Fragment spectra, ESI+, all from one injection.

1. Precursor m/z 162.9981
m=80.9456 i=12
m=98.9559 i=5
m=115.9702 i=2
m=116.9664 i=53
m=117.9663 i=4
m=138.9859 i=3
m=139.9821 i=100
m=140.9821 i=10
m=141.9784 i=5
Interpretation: Likely inorganic or metal-containing ion. Observed at 1.7 min.

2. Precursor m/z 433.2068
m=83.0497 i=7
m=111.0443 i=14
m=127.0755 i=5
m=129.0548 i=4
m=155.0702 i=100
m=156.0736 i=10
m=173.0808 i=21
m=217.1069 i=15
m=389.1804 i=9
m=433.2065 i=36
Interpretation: Tentatively 1,4,7,14,17,20-hexaoxacyclohexacosane-8,13,21,26-tetrone, O=C1CCCCC(=O)OCCOCCOC(=O)CCCCC(=O)OCCOCCO1 (C20H32O10, [M+H]+). Likely class: Carboxylic acids and derivatives. Observed at 1.7 min.
Chance of each structure for C20H32O10 [M+H]+: 67% 1,4,7,14,17,20-hexaoxacyclohexacosane-8,13,21,26-tetrone, O=C1CCCCC(=O)OCCOCCOC(=O)CCCCC(=O)OCCOCCO1; 33% other
Annotated peaks: 433.2065 C20H33O10+ precursor; 389.1804 C18H29O9+ loss of C2H4O; 217.1069 C10H17O5+; 129.0548 C6H9O3+; 127.0755 C7H11O2+; 111.0443 C6H7O2+; 83.0497 C5H7O+

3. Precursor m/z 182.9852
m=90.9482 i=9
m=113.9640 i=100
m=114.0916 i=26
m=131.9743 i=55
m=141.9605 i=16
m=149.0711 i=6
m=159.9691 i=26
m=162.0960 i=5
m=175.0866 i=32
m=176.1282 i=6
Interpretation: Likely inorganic or metal-containing ion. Observed at 1.7 min.

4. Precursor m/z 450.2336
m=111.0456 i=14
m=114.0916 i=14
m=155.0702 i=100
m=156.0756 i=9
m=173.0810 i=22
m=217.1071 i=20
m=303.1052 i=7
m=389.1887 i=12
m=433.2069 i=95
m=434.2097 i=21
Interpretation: [M+NH4]+ of C20H32O10, probably 1,4,7,14,17,20-hexaoxacyclohexacosane-8,13,21,26-tetrone, O=C1CCCCC(=O)OCCOCCOC(=O)CCCCC(=O)OCCOCCO1. Likely class: Carboxylic acids and derivatives. Observed at 1.8 min.
Chance of each structure for C20H32O10 [M+NH4]+: 72% 1,4,7,14,17,20-hexaoxacyclohexacosane-8,13,21,26-tetrone, O=C1CCCCC(=O)OCCOCCOC(=O)CCCCC(=O)OCCOCCO1; 28% other
Annotated peaks: 433.2069 C20H33O10+ loss of NH3; 217.1071 C10H17O5+; 111.0456 C6H7O2+

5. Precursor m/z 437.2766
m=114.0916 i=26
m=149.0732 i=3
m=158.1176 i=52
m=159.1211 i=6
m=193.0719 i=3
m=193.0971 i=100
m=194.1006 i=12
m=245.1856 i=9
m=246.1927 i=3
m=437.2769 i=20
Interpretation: Tentative composition C22H37N4O5+. Observed at 1.8 min.
Annotated peaks: 437.2769 C22H37N4O5+ precursor; 245.1856 C12H25N2O3+; 193.0971 C10H13N2O2+; 158.1176 C8H16NO2+; 114.0916 C6H12NO+

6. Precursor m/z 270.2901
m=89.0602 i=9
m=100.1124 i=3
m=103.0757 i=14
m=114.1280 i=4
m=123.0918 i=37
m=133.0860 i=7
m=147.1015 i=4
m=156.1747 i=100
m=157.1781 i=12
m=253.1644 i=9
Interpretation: Tentative composition C16H36N3+. Observed at 1.8 min.
Annotated peaks: 156.1747 C10H22N+

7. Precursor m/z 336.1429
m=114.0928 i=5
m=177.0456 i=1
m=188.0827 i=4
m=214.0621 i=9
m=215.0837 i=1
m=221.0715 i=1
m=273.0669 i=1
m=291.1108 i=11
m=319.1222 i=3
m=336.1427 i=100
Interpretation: Tentative composition C16H19N5NaO2+. A better scan would help confirm this. Observed at 1.8 min.
Annotated peaks: 336.1427 C16H19N5NaO2+ precursor; 221.0715 C14H9N2O+; 188.0827 C10H10N3O+; 114.0928 C6H12NO+

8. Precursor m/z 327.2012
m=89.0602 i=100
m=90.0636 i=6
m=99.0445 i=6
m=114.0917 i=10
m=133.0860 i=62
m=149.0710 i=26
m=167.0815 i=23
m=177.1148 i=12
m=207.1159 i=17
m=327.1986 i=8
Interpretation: [M+H]+ of C14H30O8, probably heptaethylene glycol, OCCOCCOCCOCCOCCOCCOCCO. Likely class: Organooxygen compounds. A better scan would help confirm this. Observed at 1.8 min.
Chance of each structure for C14H30O8 [M+H]+: 78% heptaethylene glycol, OCCOCCOCCOCCOCCOCCOCCO; 22% other
Annotated peaks: 327.1986 C14H31O8+ precursor; 133.0860 C6H13O3+ from *CCOCCOCCO; 99.0445 C5H7O2+; 89.0602 C4H9O2+ from *CCOCCO

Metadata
Source: Homo sapiens
Acquired on: Q Exactive
Preparation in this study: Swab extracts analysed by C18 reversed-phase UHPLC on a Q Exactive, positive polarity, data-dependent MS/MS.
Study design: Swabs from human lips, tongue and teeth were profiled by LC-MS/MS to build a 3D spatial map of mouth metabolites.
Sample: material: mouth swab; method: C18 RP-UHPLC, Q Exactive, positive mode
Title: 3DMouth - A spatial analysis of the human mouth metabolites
